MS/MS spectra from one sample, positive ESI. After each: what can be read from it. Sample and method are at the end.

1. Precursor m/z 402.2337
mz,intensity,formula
253.1646,100,C11H25O6+
133.0860,91,C6H13O3+
89.0599,88,C4H9O2+
70.0654,42,C4H8N+
129.0183,32,C5H5O4+
151.0965,12,C6H15O4+
147.1020,10,C7H15O3+
240.0414,8,
191.1283,8,
63.9501,6,
86.0965,6,C5H12N+
What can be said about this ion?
Likely formula C17H31N5O6 ([M+H]+, ion C17H32N5O6+). A better scan would help confirm this. tR 2.1 min.

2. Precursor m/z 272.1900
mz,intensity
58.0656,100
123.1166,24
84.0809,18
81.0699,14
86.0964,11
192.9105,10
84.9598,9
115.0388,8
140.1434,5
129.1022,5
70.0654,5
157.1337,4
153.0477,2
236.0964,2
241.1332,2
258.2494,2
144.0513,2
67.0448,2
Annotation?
By mass alone: 140.1434 C9H18N+, 123.1166 C9H15+, 86.0964 C5H12N+, 84.0809 C5H10N+, 81.0699 C6H9+, 58.0656 C3H8N+. tR 2.1 min.

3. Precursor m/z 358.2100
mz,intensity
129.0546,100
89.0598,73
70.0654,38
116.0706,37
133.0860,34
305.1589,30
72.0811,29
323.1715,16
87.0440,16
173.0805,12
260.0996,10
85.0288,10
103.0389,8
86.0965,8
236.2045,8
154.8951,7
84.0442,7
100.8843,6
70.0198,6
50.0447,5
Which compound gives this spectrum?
By mass alone: 133.0860 C6H13O3+, 129.0546 C6H9O3+, 116.0706 C5H10NO2+, 103.0389 C4H7O3+, 89.0598 C4H9O2+, 87.0440 C4H7O2+, 86.0965 C5H12N+, 85.0288 C4H5O2+, 84.0442 C4H6NO+, 72.0811 C4H10N+, 70.0654 C4H8N+. tR 2.0 min.

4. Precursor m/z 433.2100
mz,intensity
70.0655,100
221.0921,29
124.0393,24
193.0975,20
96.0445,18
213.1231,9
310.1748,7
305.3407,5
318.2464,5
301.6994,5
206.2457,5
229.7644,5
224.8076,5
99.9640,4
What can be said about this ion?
By mass alone: 124.0393 C6H6NO2+, 96.0445 C5H6NO+, 70.0655 C4H8N+. tR 1.7 min.

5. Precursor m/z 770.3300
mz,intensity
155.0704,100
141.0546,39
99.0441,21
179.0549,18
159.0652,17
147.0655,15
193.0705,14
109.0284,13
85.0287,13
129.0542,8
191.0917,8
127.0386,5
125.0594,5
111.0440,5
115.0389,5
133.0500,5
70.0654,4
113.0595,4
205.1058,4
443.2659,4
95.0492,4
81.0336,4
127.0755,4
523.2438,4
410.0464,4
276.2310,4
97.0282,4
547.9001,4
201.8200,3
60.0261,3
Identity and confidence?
By mass alone: 155.0704 C8H11O3+, 141.0546 C7H9O3+, 115.0389 C5H7O3+, 111.0440 C6H7O2+, 109.0284 C6H5O2+, 99.0441 C5H7O2+, 85.0287 C4H5O2+. tR 2.3 min.

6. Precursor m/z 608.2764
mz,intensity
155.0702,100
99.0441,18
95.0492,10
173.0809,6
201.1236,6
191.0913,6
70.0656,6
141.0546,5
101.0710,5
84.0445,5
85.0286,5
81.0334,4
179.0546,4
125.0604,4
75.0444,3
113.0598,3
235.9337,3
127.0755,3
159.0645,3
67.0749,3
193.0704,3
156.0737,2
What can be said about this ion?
Ranked ion formulas (unconfirmed): C24H42N5O13+ 0.10. By mass alone: 155.0702 C8H11O3+, 141.0546 C7H9O3+, 101.0710 C4H9N2O+, 99.0441 C5H7O2+, 95.0492 C6H7O+, 84.0445 C4H6NO+, 70.0656 C4H8N+. tR 2.1 min.

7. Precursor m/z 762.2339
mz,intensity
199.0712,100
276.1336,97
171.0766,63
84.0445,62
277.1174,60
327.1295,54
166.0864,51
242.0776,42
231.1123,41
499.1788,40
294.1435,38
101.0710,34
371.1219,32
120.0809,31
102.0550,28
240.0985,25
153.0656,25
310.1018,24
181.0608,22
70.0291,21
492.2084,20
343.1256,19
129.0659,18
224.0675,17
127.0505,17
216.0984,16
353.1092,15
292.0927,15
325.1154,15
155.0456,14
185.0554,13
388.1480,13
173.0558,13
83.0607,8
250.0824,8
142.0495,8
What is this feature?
By mass alone: 173.0558 C6H9N2O4+, 171.0766 C7H11N2O3+, 155.0456 C6H7N2O3+, 153.0656 C7H9N2O2+, 142.0495 C6H8NO3+, 129.0659 C5H9N2O2+, 127.0505 C5H7N2O2+, 120.0809 C8H10N+, 102.0550 C4H8NO2+, 101.0710 C4H9N2O+, 84.0445 C4H6NO+, 83.0607 C4H7N2+, 70.0291 C3H4NO+. tR 1.9 min.

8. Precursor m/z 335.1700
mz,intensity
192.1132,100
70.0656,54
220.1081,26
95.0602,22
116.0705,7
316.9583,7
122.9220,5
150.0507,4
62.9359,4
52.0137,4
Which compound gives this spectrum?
By mass alone: 116.0705 C5H10NO2+, 95.0602 C5H7N2+, 70.0656 C4H8N+. tR 1.8 min.

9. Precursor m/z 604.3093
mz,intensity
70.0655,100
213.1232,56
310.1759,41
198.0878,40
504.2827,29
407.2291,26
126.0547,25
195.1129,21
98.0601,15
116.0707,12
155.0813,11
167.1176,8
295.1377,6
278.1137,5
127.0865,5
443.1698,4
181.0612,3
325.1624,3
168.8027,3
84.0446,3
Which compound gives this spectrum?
By mass alone: 155.0813 C7H11N2O2+, 126.0547 C6H8NO2+, 116.0707 C5H10NO2+, 98.0601 C5H8NO+, 70.0655 C4H8N+. tR 2.3 min.

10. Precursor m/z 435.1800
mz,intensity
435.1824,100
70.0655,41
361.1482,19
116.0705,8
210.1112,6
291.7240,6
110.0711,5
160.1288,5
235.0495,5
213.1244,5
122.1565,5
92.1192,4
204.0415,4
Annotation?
By mass alone: 116.0705 C5H10NO2+, 110.0711 C5H8N3+, 70.0655 C4H8N+. tR 2.0 min.

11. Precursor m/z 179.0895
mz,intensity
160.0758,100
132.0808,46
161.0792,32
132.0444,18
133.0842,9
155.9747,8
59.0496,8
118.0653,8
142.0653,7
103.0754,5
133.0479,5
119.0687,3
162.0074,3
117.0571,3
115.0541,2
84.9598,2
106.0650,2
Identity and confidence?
By mass alone: 103.0754 C5H11O2+. tR 1.6 min.

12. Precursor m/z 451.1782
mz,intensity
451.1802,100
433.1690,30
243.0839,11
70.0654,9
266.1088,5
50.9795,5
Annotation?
Neutral losses: H2O to 433.1690. By mass alone: 70.0654 C4H8N+. tR 1.7 min.

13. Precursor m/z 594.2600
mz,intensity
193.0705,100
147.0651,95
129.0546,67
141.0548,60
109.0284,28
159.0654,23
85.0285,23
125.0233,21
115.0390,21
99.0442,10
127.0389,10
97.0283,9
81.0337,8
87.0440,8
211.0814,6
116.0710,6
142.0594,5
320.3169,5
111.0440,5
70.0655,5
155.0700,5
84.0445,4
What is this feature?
By mass alone: 159.0654 C7H11O4+, 141.0548 C7H9O3+, 129.0546 C6H9O3+, 127.0389 C6H7O3+, 125.0233 C6H5O3+, 116.0710 C5H10NO2+, 115.0390 C5H7O3+, 111.0440 C6H7O2+, 109.0284 C6H5O2+, 99.0442 C5H7O2+, 97.0283 C5H5O2+, 87.0440 C4H7O2+, 85.0285 C4H5O2+, 81.0337 C5H5O+, 70.0655 C4H8N+. tR 2.0 min.

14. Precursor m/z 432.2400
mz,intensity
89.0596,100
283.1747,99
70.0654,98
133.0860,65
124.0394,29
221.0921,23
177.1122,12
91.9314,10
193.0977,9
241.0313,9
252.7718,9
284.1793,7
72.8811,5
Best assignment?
By mass alone: 133.0860 C6H13O3+, 124.0394 C6H6NO2+, 89.0596 C4H9O2+, 70.0654 C4H8N+. tR 2.0 min.

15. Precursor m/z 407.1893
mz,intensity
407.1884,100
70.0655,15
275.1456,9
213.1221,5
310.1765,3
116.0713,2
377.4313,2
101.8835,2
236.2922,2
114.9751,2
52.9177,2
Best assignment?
By mass alone: 116.0713 C5H10NO2+, 70.0655 C4H8N+. tR 2.1 min.

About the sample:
Source: Homo sapiens
Instrument: Q Exactive
Study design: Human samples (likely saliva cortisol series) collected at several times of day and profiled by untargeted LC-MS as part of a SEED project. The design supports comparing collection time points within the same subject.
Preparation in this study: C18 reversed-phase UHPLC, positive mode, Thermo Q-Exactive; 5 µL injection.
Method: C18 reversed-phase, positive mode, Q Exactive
Time: 16:00
Data set: SEED - - part 1 Jan 2018
